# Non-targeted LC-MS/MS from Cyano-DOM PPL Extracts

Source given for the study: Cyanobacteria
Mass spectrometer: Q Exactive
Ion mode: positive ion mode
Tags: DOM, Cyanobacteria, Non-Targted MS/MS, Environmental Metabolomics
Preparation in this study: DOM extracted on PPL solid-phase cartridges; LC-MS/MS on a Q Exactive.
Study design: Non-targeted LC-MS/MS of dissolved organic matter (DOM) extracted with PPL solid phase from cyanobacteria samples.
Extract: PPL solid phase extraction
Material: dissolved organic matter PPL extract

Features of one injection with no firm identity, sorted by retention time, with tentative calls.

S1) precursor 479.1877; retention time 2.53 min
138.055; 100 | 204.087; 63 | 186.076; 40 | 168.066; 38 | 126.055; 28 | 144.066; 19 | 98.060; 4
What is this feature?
[M+H-H2O]+ of C19H32N2O13; probably (NAG)(NAM)-None, CC(=O)NC1C(OC2C(CO)OC(O)C(NC(C)=O)C2OC(C)C(=O)O)OC(CO)C(O)C1O or a near isomer. Likely class: Organooxygen compounds. Confidence 0.82.
Annotated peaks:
204.087: C8H14NO5+
186.076: C8H12NO4+
168.066: C8H10NO3+
144.066: C6H10NO3+
138.055: C7H8NO2+
126.055: C6H8NO2+
98.060: C5H8NO+
Possible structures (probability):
(NAG)(NAM)-None, CC(=O)NC1C(OC2C(CO)OC(O)C(NC(C)=O)C2OC(C)C(=O)O)OC(CO)C(O)C1O as [M+H-H2O]+ (48%)
(NAG)(anNAM)-None, CC(=O)NC1C(OC2C3COC(O3)C(NC(C)=O)C2OC(C)C(=O)O)OC(CO)C(O)C1O as [M+H]+ (7%)
beta-MurNAc-(1->4)-GlcpNAc, CC(=O)NC1C(O)OC(CO)C(OC2OC(CO)C(O)C(OC(C)C(=O)O)C2NC(C)=O)C1O as [M+H-H2O]+ (7%)
CC(=O)NC1C(OC(=O)C(C)OC2C(O)C(CO)OC(O)C2NC(C)=O)OC(CO)C(O)C1O as [M+H-H2O]+ (3%)
something else (35%)

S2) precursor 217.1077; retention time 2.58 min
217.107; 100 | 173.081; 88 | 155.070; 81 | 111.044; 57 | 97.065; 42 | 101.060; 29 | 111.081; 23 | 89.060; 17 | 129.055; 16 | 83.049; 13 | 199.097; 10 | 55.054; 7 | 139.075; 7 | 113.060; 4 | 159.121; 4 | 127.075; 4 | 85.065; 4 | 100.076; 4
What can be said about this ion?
Tentatively Lactone G (AA-DEG), O=C1CCCCC(=O)OCCOCCO1 or a related isomer (C10H16O5, [M+H]+). Confidence 0.60.
Annotated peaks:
217.107: precursor
199.097: C10H15O4+
173.081: C8H13O4+
155.070: C8H11O3+
139.075: C8H11O2+
129.055: C6H9O3+
127.075: C7H11O2+
113.060: C6H9O2+
111.081: C7H11O+
111.044: C6H7O2+
101.060: C5H9O2+
97.065: C6H9O+
89.060: C4H9O2+
85.065: C5H9O+
83.049: C5H7O+
55.054: C4H7+
Possible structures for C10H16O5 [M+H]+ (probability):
Lactone G (AA-DEG), O=C1CCCCC(=O)OCCOCCO1 (30%)
something else (70%)

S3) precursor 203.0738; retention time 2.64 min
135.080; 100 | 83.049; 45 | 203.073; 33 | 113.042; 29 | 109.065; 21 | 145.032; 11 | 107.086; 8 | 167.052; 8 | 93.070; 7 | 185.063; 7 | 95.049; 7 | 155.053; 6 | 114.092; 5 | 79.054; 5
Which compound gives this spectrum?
Formula candidates: C9H15O3S+, score 0.84. If C9H15O3S+: fragment formulas: 185.063 C9H13O2S+, 167.052 C9H11OS+, 155.053 C8H11OS+, 145.032 C6H9O2S+, 135.080 C9H11O+, 113.042 C6H9S+, 109.065 C7H9O+, 107.086 C8H11+, 95.049 C6H7O+, 93.070 C7H9+, 83.049 C5H7O+, 79.054 C6H7+. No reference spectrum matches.

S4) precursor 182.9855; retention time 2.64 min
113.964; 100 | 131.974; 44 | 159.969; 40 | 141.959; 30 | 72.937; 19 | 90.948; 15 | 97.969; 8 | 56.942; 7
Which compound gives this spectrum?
Likely inorganic or metal-containing ion. Confidence 0.80.

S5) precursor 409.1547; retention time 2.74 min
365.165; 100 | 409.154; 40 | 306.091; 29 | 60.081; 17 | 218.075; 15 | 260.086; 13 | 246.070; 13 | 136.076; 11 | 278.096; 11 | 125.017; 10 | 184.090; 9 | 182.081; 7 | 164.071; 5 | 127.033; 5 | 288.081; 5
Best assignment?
Ion formula probably C18H25N4O5S+. Confidence 0.87.
Annotated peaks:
409.154: precursor
365.165: C17H25N4O3S+
306.091: C14H16N3O3S+
288.081: C14H14N3O2S+
278.096: C13H16N3O2S+
260.086: C13H14N3OS+
246.070: C12H12N3OS+
218.075: C11H12N3S+
184.090: C8H14N3S+
182.081: C9H12NO3+
164.071: C9H10NO2+
136.076: C8H10NO+
127.033: C5H7N2S+
125.017: C5H5N2S+
60.081: C3H10N+

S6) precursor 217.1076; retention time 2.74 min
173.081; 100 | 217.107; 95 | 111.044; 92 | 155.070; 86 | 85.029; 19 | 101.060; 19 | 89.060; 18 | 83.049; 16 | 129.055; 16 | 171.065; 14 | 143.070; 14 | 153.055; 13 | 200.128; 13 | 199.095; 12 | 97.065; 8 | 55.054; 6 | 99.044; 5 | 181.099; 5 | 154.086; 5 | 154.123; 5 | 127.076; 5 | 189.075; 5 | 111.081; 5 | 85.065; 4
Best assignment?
Tentatively Lactone G (AA-DEG), O=C1CCCCC(=O)OCCOCCO1 or a related isomer (C10H16O5, [M+H]+). Confidence 0.59.
Annotated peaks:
217.107: precursor
189.075: C8H13O5+
173.081: C8H13O4+
171.065: C8H11O4+
155.070: C8H11O3+
153.055: C8H9O3+
143.070: C7H11O3+
129.055: C6H9O3+
127.076: C7H11O2+
111.081: C7H11O+
111.044: C6H7O2+
101.060: C5H9O2+
99.044: C5H7O2+
97.065: C6H9O+
89.060: C4H9O2+
85.065: C5H9O+
85.029: C4H5O2+
83.049: C5H7O+
55.054: C4H7+
Possible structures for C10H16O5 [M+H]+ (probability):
Lactone G (AA-DEG), O=C1CCCCC(=O)OCCOCCO1 (30%)
something else (70%)

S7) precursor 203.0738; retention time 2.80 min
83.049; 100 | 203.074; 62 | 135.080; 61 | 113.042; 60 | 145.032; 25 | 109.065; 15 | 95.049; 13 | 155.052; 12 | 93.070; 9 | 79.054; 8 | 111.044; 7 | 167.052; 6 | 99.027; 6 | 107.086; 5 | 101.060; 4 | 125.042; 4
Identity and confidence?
Formula candidates: C9H15O3S+, score 0.88. If C9H15O3S+: main product ions: 167.052 C9H11OS+, 155.052 C8H11OS+, 145.032 C6H9O2S+, 135.080 C9H11O+, 125.042 C7H9S+, 113.042 C6H9S+, 111.044 C6H7O2+, 109.065 C7H9O+, 107.086 C8H11+, 101.060 C5H9O2+, 99.027 C5H7S+, 95.049 C6H7O+, 93.070 C7H9+, 83.049 C5H7O+, 79.054 C6H7+. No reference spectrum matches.

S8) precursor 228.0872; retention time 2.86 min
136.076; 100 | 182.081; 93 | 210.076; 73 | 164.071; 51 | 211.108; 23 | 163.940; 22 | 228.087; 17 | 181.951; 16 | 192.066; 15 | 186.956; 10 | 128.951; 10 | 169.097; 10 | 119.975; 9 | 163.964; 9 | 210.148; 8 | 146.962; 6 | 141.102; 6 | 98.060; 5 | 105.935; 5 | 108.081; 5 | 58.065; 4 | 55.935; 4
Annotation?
C10H14NO5+; most likely C10H13NO5 as [M+H]+. No structure assigned. A better scan would help confirm this. Confidence 0.85.
Annotated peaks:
228.087: precursor
210.076: C10H12NO4+
192.066: C10H10NO3+
182.081: C9H12NO3+
164.071: C9H10NO2+
136.076: C8H10NO+
108.081: C7H10N+
98.060: C5H8NO+
58.065: C3H8N+

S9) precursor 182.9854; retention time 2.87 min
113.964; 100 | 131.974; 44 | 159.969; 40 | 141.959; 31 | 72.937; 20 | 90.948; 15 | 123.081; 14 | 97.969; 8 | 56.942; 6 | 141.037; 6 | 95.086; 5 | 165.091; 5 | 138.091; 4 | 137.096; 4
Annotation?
Likely inorganic or metal-containing ion. Confidence 0.80.

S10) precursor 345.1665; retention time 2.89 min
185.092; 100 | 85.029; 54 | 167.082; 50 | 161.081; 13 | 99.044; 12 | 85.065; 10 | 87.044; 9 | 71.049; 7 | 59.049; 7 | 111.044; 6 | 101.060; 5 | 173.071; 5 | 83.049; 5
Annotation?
Fragments with one fitting formula: 99.044 C5H7O2+, 87.044 C4H7O2+, 85.029 C4H5O2+, 59.049 C3H7O+. Formula candidates: C15H25N2O7+, score 0.36. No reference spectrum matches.

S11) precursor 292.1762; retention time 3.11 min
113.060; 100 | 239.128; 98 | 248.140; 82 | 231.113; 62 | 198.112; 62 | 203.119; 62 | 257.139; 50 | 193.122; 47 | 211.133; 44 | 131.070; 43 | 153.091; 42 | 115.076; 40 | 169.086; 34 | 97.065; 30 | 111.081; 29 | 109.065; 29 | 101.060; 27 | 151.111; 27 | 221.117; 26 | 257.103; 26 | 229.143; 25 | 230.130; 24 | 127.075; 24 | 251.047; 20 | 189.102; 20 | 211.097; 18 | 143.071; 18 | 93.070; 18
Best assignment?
Ion formula probably C13H26NO6+. Confidence 0.77.
Annotated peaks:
257.139: C13H21O5+
239.128: C13H19O4+
229.143: C12H21O4+
221.117: C13H17O3+
211.133: C12H19O3+
211.097: C11H15O4+
198.112: C10H16NO3+
193.122: C12H17O2+
153.091: C9H13O2+
151.111: C10H15O+
143.071: C7H11O3+
131.070: C6H11O3+
127.075: C7H11O2+
115.076: C6H11O2+
113.060: C6H9O2+
111.081: C7H11O+
109.065: C7H9O+
101.060: C5H9O2+
97.065: C6H9O+
93.070: C7H9+

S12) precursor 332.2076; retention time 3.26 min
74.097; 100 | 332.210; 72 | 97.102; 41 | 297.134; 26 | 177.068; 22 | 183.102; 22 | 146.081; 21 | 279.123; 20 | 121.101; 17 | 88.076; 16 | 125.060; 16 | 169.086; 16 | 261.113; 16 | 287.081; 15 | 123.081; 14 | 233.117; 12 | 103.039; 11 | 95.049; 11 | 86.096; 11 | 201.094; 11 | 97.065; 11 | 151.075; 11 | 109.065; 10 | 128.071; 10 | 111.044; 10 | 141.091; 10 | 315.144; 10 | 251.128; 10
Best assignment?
Fragments with one fitting formula: 146.081 C6H12NO3+, 121.101 C9H13+, 111.044 C6H7O2+, 109.065 C7H9O+, 103.039 C4H7O3+, 97.102 C7H13+, 97.065 C6H9O+, 95.049 C6H7O+, 88.076 C4H10NO+, 86.096 C5H12N+, 74.097 C4H12N+. Formula candidates: C16H30NO6+, score 0.33. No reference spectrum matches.

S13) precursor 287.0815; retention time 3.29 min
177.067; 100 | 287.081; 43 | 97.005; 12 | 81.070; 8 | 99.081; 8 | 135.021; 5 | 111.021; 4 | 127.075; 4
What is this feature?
Likely CCC1(COP(C)(=O)OC)COP(C)(=O)OC1 (C9H20O6P2, [M+H]+). Confidence 0.76.
Annotated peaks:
287.081: precursor
177.067: C7H14O3P+ (*CC1(CC)COP(C)(=O)OC1)
135.021: C4H8O3P+
127.075: C7H11O2+
111.021: C2H8O3P+
99.081: C6H11O+
97.005: CH6O3P+
81.070: C6H9+
Possible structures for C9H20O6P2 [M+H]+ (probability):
CCC1(COP(C)(=O)OC)COP(C)(=O)OC1 (76%)
something else (24%)

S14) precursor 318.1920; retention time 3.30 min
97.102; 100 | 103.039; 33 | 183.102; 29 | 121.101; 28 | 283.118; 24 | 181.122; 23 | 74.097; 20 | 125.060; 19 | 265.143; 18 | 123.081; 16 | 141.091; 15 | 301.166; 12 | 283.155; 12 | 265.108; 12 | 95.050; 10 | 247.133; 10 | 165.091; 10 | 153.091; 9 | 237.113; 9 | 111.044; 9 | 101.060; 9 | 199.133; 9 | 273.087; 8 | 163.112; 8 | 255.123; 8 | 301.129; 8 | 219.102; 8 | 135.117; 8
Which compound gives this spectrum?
Ion formula probably C15H28NO6+. Confidence 0.89.
Annotated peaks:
301.166: C15H25O6+
283.155: C15H23O5+
265.143: C15H21O4+
255.123: C13H19O5+
247.133: C15H19O3+
237.113: C13H17O4+
219.102: C13H15O3+
199.133: C11H19O3+
183.102: C10H15O3+
181.122: C11H17O2+
165.091: C10H13O2+
163.112: C11H15O+
153.091: C9H13O2+
141.091: C8H13O2+
135.117: C10H15+
125.060: C7H9O2+
123.081: C8H11O+
121.101: C9H13+
111.044: C6H7O2+
103.039: C4H7O3+
101.060: C5H9O2+
97.102: C7H13+
95.050: C6H7O+

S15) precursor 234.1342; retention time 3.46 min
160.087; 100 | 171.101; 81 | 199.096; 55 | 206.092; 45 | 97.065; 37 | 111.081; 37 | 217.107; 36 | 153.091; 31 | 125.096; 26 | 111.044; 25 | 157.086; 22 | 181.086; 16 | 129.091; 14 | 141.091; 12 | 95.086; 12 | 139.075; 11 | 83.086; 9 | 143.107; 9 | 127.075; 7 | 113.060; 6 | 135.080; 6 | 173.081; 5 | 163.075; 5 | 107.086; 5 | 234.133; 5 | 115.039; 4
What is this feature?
C10H20NO5+; most likely C10H16O5 as [M+NH4]+. No structure assigned. Confidence 0.99.
Annotated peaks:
234.133: precursor
217.107: C10H17O5+
199.096: C10H15O4+
181.086: C10H13O3+
173.081: C8H13O4+
171.101: C9H15O3+
163.075: C10H11O2+
157.086: C8H13O3+
153.091: C9H13O2+
143.107: C8H15O2+
141.091: C8H13O2+
139.075: C8H11O2+
135.080: C9H11O+
129.091: C7H13O2+
127.075: C7H11O2+
125.096: C8H13O+
115.039: C5H7O3+
113.060: C6H9O2+
111.081: C7H11O+
111.044: C6H7O2+
107.086: C8H11+
97.065: C6H9O+
95.086: C7H11+
83.086: C6H11+

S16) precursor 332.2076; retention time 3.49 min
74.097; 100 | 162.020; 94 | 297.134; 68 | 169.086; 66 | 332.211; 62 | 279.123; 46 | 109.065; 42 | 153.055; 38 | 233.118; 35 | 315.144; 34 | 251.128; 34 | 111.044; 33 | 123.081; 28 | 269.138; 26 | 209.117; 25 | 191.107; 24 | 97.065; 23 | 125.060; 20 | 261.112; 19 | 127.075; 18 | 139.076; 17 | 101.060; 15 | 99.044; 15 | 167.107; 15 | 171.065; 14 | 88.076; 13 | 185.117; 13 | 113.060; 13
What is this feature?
Fragments with one fitting formula: 113.060 C6H9O2+, 109.065 C7H9O+, 101.060 C5H9O2+, 97.065 C6H9O+, 88.076 C4H10NO+, 74.097 C4H12N+. Formula: undetermined. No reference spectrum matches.

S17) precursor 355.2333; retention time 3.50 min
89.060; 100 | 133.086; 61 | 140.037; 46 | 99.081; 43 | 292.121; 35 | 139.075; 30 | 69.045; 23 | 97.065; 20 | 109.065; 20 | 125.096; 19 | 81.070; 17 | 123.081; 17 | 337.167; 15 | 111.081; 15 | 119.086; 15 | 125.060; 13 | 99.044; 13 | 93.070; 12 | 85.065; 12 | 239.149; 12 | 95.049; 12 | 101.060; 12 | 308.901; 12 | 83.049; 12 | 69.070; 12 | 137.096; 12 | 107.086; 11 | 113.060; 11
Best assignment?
C16H35O8+; most likely C16H34O8 as [M+H]+. No structure assigned. Confidence 0.72.
Annotated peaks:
239.149: C10H23O6+
139.075: C8H11O2+
137.096: C9H13O+
133.086: C6H13O3+
125.096: C8H13O+
125.060: C7H9O2+
123.081: C8H11O+
119.086: C9H11+
113.060: C6H9O2+
111.081: C7H11O+
109.065: C7H9O+
107.086: C8H11+
101.060: C5H9O2+
99.081: C6H11O+
99.044: C5H7O2+
97.065: C6H9O+
95.049: C6H7O+
93.070: C7H9+
89.060: C4H9O2+
85.065: C5H9O+
83.049: C5H7O+
81.070: C6H9+
69.070: C5H9+

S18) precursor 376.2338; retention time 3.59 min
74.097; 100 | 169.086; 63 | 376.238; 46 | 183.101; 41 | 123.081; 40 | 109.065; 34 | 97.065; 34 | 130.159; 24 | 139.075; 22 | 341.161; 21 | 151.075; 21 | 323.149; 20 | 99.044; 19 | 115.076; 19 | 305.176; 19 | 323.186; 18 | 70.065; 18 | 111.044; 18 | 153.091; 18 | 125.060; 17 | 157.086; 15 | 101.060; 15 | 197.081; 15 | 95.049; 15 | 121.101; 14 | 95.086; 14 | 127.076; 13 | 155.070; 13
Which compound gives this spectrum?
Ion formula probably C18H34NO7+. Confidence 0.76.
Annotated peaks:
323.186: C18H27O5+
305.176: C18H25O4+
197.081: C10H13O4+
183.101: C10H15O3+
169.086: C9H13O3+
157.086: C8H13O3+
155.070: C8H11O3+
153.091: C9H13O2+
151.075: C9H11O2+
139.075: C8H11O2+
127.076: C7H11O2+
125.060: C7H9O2+
123.081: C8H11O+
121.101: C9H13+
115.076: C6H11O2+
111.044: C6H7O2+
109.065: C7H9O+
101.060: C5H9O2+
99.044: C5H7O2+
97.065: C6H9O+
95.086: C7H11+
95.049: C6H7O+

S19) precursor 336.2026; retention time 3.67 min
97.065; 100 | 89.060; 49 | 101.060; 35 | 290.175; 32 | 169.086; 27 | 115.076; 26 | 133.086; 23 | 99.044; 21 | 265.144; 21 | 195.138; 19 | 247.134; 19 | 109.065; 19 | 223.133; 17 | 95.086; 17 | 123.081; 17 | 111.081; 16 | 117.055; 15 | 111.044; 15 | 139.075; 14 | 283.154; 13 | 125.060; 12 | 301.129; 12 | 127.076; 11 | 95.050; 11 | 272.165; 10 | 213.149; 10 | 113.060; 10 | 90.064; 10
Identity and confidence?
C15H30NO7+; most likely C15H26O7 as [M+NH4]+. No structure assigned. A better scan would help confirm this. Confidence 0.80.
Annotated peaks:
283.154: C15H23O5+
265.144: C15H21O4+
247.134: C15H19O3+
223.133: C13H19O3+
213.149: C12H21O3+
195.138: C12H19O2+
169.086: C9H13O3+
139.075: C8H11O2+
133.086: C6H13O3+
127.076: C7H11O2+
125.060: C7H9O2+
123.081: C8H11O+
117.055: C5H9O3+
115.076: C6H11O2+
113.060: C6H9O2+
111.081: C7H11O+
111.044: C6H7O2+
109.065: C7H9O+
101.060: C5H9O2+
99.044: C5H7O2+
97.065: C6H9O+
95.086: C7H11+
95.050: C6H7O+
89.060: C4H9O2+
